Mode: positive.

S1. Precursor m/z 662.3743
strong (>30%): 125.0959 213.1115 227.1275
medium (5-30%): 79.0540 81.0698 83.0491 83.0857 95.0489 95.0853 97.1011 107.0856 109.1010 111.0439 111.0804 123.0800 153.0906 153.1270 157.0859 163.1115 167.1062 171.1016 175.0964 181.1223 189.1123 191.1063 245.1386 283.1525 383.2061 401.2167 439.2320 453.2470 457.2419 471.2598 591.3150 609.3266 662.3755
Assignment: Tentative composition C32H56NO13+. Confidence 0.78. Retention 5.1 min.
Peak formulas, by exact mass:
662.3755: C32H56NO13+ precursor
609.3266: C32H49O11+ (loss of 2 H2O + NH3)
591.3150: C32H47O10+ (loss of H9NO3)
471.2598: C24H39O9+ (loss of C8H17NO4)
457.2419: C23H37O9+
453.2470: C24H37O8+
439.2320: C23H35O8+
401.2167: C20H33O8+
383.2061: C20H31O7+
283.1525: C15H23O5+
245.1386: C12H21O5+
227.1275: C12H19O4+
213.1115: C11H17O4+
191.1063: C12H15O2+
189.1123: C9H17O4+
181.1223: C11H17O2+
175.0964: C8H15O4+
171.1016: C9H15O3+
167.1062: C10H15O2+
163.1115: C11H15O+
157.0859: C8H13O3+
153.1270: C10H17O+
153.0906: C9H13O2+
123.0800: C8H11O+
111.0804: C7H11O+
111.0439: C6H7O2+
109.1010: C8H13+
107.0856: C8H11+
97.1011: C7H13+
95.0853: C7H11+
95.0489: C6H7O+
83.0857: C6H11+
83.0491: C5H7O+
81.0698: C6H9+
79.0540: C6H7+

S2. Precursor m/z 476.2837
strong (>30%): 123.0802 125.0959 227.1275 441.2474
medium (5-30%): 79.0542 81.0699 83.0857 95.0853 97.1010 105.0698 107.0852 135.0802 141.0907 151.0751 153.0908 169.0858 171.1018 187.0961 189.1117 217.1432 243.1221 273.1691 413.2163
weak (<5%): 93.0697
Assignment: Tentative composition C23H42NO9+. Another ion of the same compound would help confirm this. Confidence 0.51. Retention 5.1 min.
Peak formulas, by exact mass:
441.2474: C23H37O8+ (loss of H2O + NH3)
413.2163: C21H33O8+ (loss of C2H9NO)
273.1691: C14H25O5+
243.1221: C12H19O5+
227.1275: C12H19O4+
217.1432: C11H21O4+
189.1117: C9H17O4+
187.0961: C9H15O4+
171.1018: C9H15O3+
169.0858: C9H13O3+
153.0908: C9H13O2+
151.0751: C9H11O2+
141.0907: C8H13O2+
123.0802: C8H11O+
107.0852: C8H11+
105.0698: C8H9+
97.1010: C7H13+
95.0853: C7H11+
93.0697: C7H9+
83.0857: C6H11+
81.0699: C6H9+
79.0542: C6H7+

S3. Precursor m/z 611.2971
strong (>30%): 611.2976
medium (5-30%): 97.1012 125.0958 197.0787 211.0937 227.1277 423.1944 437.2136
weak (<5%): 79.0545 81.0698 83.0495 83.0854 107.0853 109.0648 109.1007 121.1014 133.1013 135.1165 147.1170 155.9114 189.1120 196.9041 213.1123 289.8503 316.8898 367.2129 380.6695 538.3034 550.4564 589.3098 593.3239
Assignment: Small ions: 147.1170 C11H15+, 135.1165 C10H15+, 133.1013 C10H13+, 121.1014 C9H13+, 109.1007 C8H13+, 109.0648 C7H9O+, 107.0853 C8H11+, 97.1012 C7H13+, 83.0854 C6H11+, 83.0495 C5H7O+, 81.0698 C6H9+, 79.0545 C6H7+. No confident formula. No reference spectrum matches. Retention 5.1 min.

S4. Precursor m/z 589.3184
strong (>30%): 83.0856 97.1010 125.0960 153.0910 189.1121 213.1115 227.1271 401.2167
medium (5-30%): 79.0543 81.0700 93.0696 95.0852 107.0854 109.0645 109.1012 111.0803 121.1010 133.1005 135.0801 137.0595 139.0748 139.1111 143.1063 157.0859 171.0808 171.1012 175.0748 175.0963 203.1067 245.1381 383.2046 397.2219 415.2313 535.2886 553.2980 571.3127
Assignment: Tentative composition C29H49O12+. Retention 5.1 min.
Peak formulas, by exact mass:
553.2980: C29H45O10+ (loss of 2 H2O)
535.2886: C29H43O9+ (loss of 3 H2O)
415.2313: C21H35O8+ (loss of C8H14O4)
401.2167: C20H33O8+ (loss of C9H16O4)
397.2219: C21H33O7+ (loss of C8H16O5)
383.2046: C20H31O7+
245.1381: C12H21O5+
227.1271: C12H19O4+
213.1115: C11H17O4+
203.1067: C13H15O2+
189.1121: C9H17O4+
175.0963: C8H15O4+
175.0748: C11H11O2+
171.1012: C9H15O3+
171.0808: C12H11O+
157.0859: C8H13O3+
153.0910: C9H13O2+
143.1063: C8H15O2+
139.1111: C9H15O+
139.0748: C8H11O2+
137.0595: C8H9O2+
133.1005: C10H13+
121.1010: C9H13+
111.0803: C7H11O+
109.1012: C8H13+
109.0645: C7H9O+
107.0854: C8H11+
97.1010: C7H13+
95.0852: C7H11+
93.0696: C7H9+
83.0856: C6H11+
81.0700: C6H9+
79.0543: C6H7+

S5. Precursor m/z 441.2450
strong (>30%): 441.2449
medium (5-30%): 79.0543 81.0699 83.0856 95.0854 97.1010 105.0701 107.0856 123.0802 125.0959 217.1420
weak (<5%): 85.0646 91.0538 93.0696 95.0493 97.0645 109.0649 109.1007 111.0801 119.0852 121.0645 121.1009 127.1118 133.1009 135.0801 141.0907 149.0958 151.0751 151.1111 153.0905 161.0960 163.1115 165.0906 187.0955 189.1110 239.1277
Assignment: Tentative composition C21H38NaO8+. Retention 5.1 min.
Peak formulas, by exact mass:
441.2449: C21H38NaO8+ precursor
239.1277: C13H19O4+
189.1110: C9H17O4+
187.0955: C9H15O4+
165.0906: C10H13O2+
163.1115: C11H15O+
161.0960: C11H13O+
153.0905: C9H13O2+
151.1111: C10H15O+
151.0751: C9H11O2+
149.0958: C10H13O+
141.0907: C8H13O2+
133.1009: C10H13+
127.1118: C8H15O+
123.0802: C8H11O+
121.1009: C9H13+
121.0645: C8H9O+
119.0852: C9H11+
111.0801: C7H11O+
109.1007: C8H13+
109.0649: C7H9O+
107.0856: C8H11+
105.0701: C8H9+
97.1010: C7H13+
97.0645: C6H9O+
95.0854: C7H11+
95.0493: C6H7O+
93.0696: C7H9+
91.0538: C7H7+
85.0646: C5H9O+
83.0856: C6H11+
81.0699: C6H9+
79.0543: C6H7+

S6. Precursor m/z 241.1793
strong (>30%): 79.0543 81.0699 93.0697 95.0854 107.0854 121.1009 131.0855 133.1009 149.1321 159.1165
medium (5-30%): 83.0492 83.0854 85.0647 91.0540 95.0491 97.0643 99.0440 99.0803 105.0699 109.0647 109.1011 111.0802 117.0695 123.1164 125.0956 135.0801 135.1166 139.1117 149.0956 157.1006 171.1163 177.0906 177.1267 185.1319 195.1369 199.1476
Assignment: Tentatively the lipid FA 12:2;O ethyl ester (C14H24O3, [M+H]+). Confidence 0.58. Retention 5.1 min.
Peak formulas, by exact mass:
195.1369: C12H19O2+ (loss of C2H6O)
177.1267: C12H17O+ (loss of C2H8O2)
171.1163: C13H15+ (loss of CH10O3)
159.1165: C12H15+ (loss of C2H10O3)
157.1006: C12H13+ (loss of C2H12O3)
149.1321: C11H17+ (loss of C3H8O3)
139.1117: C9H15O+ (loss of C5H10O2)
135.1166: C10H15+ (loss of C4H10O3)
131.0855: C10H11+ (loss of C4H14O3)
123.1164: C9H15+ (loss of C5H10O3)
121.1009: C9H13+ (loss of C5H12O3)
117.0695: C9H9+ (loss of C5H16O3)
111.0802: C7H11O+ (loss of C7H14O2)
109.1011: C8H13+ (loss of C6H12O3)
109.0647: C7H9O+ (loss of C7H16O2)
107.0854: C8H11+ (loss of C6H14O3)
105.0699: C8H9+ (loss of C6H16O3)
99.0803: C6H11O+ (loss of C8H14O2)
99.0440: C5H7O2+ (loss of C9H18O)
97.0643: C6H9O+ (loss of C8H16O2)
95.0854: C7H11+ (loss of C7H14O3)
95.0491: C6H7O+ (loss of C8H18O2)
93.0697: C7H9+ (loss of C7H16O3)
91.0540: C7H7+ (loss of C7H18O3)
85.0647: C5H9O+ (loss of C9H16O2)
83.0854: C6H11+ (loss of C8H14O3)
83.0492: C5H7O+ (loss of C9H18O2)
81.0699: C6H9+ (loss of C8H16O3)
79.0543: C6H7+ (loss of C8H18O3)

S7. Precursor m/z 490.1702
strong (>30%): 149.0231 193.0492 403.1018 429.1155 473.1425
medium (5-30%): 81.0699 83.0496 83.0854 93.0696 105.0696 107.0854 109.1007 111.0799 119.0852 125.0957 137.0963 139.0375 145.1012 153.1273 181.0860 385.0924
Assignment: Tentatively O=C1OCCOCCOC(=O)c2ccc(cc2)C(=O)OCCOCCOC(=O)c2ccc1cc2 or a related isomer (C24H24O10, [M+NH4]+). Confidence 0.51. Retention 5.0 min.
Peak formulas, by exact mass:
473.1425: C24H25O10+ (loss of NH3)
403.1018: C20H19O9+ (loss of C4H9NO)
385.0924: C20H17O8+ (loss of C4H11NO2)
193.0492: C10H9O4+
181.0860: C10H13O3+
153.1273: C10H17O+
149.0231: C8H5O3+
145.1012: C11H13+
137.0963: C9H13O+
119.0852: C9H11+
111.0799: C7H11O+
109.1007: C8H13+
107.0854: C8H11+
105.0696: C8H9+
93.0696: C7H9+
83.0854: C6H11+
83.0496: C5H7O+
81.0699: C6H9+
Structure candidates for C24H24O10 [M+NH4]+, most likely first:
O=C1OCCOCCOC(=O)c2ccc(cc2)C(=O)OCCOCCOC(=O)c2ccc1cc2, p=26%
O=C1OCCOCCOC(=O)c2cccc(c2)C(=O)OCCOCCOC(=O)c2cccc1c2, p=4%
not listed, p=70%

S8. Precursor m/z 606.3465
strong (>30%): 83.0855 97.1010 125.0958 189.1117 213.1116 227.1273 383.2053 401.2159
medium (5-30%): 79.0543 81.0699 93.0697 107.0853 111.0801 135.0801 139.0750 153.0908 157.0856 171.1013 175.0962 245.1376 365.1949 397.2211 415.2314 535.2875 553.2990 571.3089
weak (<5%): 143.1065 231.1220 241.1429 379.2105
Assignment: Tentative composition C29H52NO12+. Retention 5.0 min.
Peak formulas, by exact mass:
571.3089: C29H47O11+ (loss of H2O + NH3)
553.2990: C29H45O10+ (loss of 2 H2O + NH3)
535.2875: C29H43O9+ (loss of H9NO3)
415.2314: C21H35O8+ (loss of C8H17NO4)
401.2159: C20H33O8+
397.2211: C21H33O7+
383.2053: C20H31O7+
245.1376: C12H21O5+
241.1429: C13H21O4+
231.1220: C11H19O5+
227.1273: C12H19O4+
213.1116: C11H17O4+
189.1117: C9H17O4+
175.0962: C8H15O4+
171.1013: C9H15O3+
157.0856: C8H13O3+
153.0908: C9H13O2+
143.1065: C8H15O2+
139.0750: C8H11O2+
111.0801: C7H11O+
107.0853: C8H11+
97.1010: C7H13+
93.0697: C7H9+
83.0855: C6H11+
81.0699: C6H9+
79.0543: C6H7+

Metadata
Species named by the depositors: Homo sapiens
Mass spectrometer: Q Exactive
Preparation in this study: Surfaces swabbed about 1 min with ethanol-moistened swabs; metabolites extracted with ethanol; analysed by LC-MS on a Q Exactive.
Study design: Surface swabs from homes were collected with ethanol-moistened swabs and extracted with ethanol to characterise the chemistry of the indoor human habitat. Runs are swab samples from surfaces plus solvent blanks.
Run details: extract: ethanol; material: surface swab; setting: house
Title: Homechem LCMS data
Keywords: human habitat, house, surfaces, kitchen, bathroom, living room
